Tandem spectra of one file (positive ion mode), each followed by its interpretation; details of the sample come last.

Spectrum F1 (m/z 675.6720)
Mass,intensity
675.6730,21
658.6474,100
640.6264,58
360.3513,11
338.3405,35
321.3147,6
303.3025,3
Ranked ion formulas (unconfirmed): C44H87N2O2+ 0.85. Assuming C44H87N2O2+: fragments: 658.6474 C44H84NO2+, 338.3405 C22H44NO+, 321.3147 C22H41O+. Losses from the precursor: NH3 to 658.6474. Eluted at 9.9 min.

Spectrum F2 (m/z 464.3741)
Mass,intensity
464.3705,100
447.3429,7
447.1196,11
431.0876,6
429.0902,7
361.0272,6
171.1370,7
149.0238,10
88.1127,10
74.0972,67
Tentative composition C28H50NO4+. Eluted at 13.9 min.
Peak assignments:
  74.0972 = C4H12N+
  88.1127 = C5H14N+
  149.0238 = C8H5O3+
  171.1370 = C10H19O2+
  447.3429 = C28H47O4+ loss of NH3
  464.3705 = C28H50NO4+ (precursor)

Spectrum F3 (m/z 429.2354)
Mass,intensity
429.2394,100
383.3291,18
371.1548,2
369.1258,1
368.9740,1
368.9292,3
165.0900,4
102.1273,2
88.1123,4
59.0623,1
Small ions: 102.1273 C6H16N+, 88.1123 C5H14N+. Eluted at 13.9 min.

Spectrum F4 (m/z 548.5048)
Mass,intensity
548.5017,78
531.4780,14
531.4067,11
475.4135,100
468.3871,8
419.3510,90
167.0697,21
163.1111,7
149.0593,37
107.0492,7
Likely Irganox 1076, CCCCCCCCCCCCCCCCCCOC(=O)CCc1cc(C(C)(C)C)c(O)c(C(C)(C)C)c1 or a close isomer (C35H62O3, [M+NH4]+). Eluted at 10.8 min.
Chance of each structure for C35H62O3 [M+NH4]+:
  Irganox 1076, CCCCCCCCCCCCCCCCCCOC(=O)CCc1cc(C(C)(C)C)c(O)c(C(C)(C)C)c1 0.77
  octadecyl 3-(2,3-ditert-butyl-4-hydroxyphenyl)propanoate, CCCCCCCCCCCCCCCCCCOC(=O)CCc1ccc(O)c(C(C)(C)C)c1C(C)(C)C 0.03
  not listed 0.20
Peak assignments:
  107.0492 = C7H7O+
  149.0593 = C9H9O2+
  163.1111 = C11H15O+
  167.0697 = C9H11O3+
  419.3510 = C27H47O3+
  475.4135 = C31H55O3+ loss of C4H11N
  531.4780 = C35H63O3+ loss of NH3
  548.5017 = C35H66NO3+ (precursor)

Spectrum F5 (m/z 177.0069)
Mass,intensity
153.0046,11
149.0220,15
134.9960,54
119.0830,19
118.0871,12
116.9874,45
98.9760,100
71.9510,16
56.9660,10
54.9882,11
Probably not a sample metabolite as such: calcium adduct ion, CaC4H9O5+. Eluted at 18.0 min.

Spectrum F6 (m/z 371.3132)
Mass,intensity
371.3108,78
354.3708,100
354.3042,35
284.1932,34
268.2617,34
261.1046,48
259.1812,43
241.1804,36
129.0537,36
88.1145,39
Not annotated. Eluted at 10.8 min.

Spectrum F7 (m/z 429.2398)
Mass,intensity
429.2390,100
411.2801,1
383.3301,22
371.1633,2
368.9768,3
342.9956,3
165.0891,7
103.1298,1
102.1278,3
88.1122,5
Small ions: 102.1278 C6H16N+, 88.1122 C5H14N+. Eluted at 13.1 min.

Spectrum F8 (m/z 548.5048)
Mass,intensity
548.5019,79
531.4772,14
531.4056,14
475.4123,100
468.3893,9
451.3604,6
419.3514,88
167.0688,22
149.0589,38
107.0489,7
Likely Irganox 1076, CCCCCCCCCCCCCCCCCCOC(=O)CCc1cc(C(C)(C)C)c(O)c(C(C)(C)C)c1 or a close isomer (C35H62O3, [M+NH4]+). Likely class: Fatty Acyls. Eluted at 17.2 min.
Chance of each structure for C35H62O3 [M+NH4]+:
  Irganox 1076, CCCCCCCCCCCCCCCCCCOC(=O)CCc1cc(C(C)(C)C)c(O)c(C(C)(C)C)c1 0.76
  octadecyl 3-(2,3-ditert-butyl-4-hydroxyphenyl)propanoate, CCCCCCCCCCCCCCCCCCOC(=O)CCc1ccc(O)c(C(C)(C)C)c1C(C)(C)C 0.03
  not listed 0.21
Peak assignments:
  107.0489 = C7H7O+
  149.0589 = C9H9O2+
  419.3514 = C27H47O3+
  475.4123 = C31H55O3+ loss of C4H11N
  531.4772 = C35H63O3+ loss of NH3
  548.5019 = C35H66NO3+ (precursor)

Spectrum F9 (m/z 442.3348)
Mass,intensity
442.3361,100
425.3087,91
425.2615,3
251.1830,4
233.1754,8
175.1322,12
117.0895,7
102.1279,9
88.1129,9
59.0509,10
Losses from the precursor: NH3 to 425.3087. Small ions: 102.1279 C6H16N+, 88.1129 C5H14N+. Eluted at 11.5 min.

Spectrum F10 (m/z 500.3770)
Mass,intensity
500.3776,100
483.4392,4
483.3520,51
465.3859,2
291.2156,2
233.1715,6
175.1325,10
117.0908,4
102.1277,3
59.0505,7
[M+NH4]+ of C24H50O9; a weak lead is PPG (8), CC(O)COC(C)COC(C)COC(C)COC(C)COC(C)COC(C)COC(C)CO or something close to it. Likely class: Organooxygen compounds. Eluted at 13.6 min.
Chance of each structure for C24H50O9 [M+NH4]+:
  PPG (8), CC(O)COC(C)COC(C)COC(C)COC(C)COC(C)COC(C)COC(C)CO 0.10
  CC(O)COC(C)COC(C)COC(C)COCC(C)OCC(C)OCC(C)OCC(C)O 0.07
  OCCCOCCCOCCCOCCCOCCCOCCCOCCCOCCCO 0.06
  not listed 0.77
Peak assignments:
  117.0908 = C6H13O2+
  175.1325 = C9H19O3+
  483.3520 = C24H51O9+ loss of NH3
  500.3776 = C24H54NO9+ (precursor)

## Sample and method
Preparation in this study: Plasma from 10-month-old offspring analysed by untargeted QTOF LC-MS; pooled plasma, experiment pool and lipid standard runs included.
Sample metadata: material: lipid standards; run type: standard
Study: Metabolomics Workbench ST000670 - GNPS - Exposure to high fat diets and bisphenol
